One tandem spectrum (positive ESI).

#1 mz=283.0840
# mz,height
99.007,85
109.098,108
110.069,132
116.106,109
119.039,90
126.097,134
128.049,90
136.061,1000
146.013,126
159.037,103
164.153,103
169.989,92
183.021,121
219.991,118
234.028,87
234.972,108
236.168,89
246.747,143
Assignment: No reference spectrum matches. No formula scored well. Small ions: 128.049 C9H6N+. tR 154 s.

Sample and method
Source: Homo sapiens
Instrument: maXis
This injection: treatment: culture in medium at set pH; material: cystic fibrosis sputum; dose: pH 7.5; clinical group: cystic fibrosis
Study: WinCF pH Experiment Dec 2015
